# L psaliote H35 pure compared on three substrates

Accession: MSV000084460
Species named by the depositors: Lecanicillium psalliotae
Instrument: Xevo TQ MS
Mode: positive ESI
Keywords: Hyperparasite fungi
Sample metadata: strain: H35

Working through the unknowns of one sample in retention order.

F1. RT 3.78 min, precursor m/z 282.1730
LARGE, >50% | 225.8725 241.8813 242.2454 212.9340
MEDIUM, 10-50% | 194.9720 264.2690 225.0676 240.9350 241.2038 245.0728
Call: No formula scored well. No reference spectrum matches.

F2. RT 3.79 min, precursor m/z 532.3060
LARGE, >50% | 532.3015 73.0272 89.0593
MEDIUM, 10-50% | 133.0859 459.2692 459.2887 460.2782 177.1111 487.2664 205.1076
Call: Tentative composition C26H47NO8P+. This spectrum alone may not be enough to confirm it.

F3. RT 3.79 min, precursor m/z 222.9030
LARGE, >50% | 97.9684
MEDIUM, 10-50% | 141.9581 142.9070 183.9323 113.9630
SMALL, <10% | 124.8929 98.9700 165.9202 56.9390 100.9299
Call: Reads as inorganic or metal-containing ion.

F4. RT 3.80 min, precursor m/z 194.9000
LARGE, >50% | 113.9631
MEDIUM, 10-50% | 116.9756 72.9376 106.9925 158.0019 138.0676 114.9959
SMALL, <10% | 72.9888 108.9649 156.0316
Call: Reads as inorganic or metal-containing ion.

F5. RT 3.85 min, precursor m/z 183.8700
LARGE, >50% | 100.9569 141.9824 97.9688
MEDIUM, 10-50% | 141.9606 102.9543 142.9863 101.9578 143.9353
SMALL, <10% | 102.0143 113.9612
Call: Reads as inorganic or metal-containing ion.

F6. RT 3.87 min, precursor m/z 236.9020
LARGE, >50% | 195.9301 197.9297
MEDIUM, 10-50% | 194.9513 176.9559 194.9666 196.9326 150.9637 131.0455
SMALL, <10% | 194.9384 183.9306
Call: Reads as inorganic or metal-containing ion.

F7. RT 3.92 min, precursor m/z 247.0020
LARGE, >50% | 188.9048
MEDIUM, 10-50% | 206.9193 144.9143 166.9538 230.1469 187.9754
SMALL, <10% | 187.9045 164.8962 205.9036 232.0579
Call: Reads as inorganic or metal-containing ion.

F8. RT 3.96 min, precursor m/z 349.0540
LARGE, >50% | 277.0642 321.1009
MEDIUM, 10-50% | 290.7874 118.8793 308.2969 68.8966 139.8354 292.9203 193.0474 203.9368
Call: No formula scored well. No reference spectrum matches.
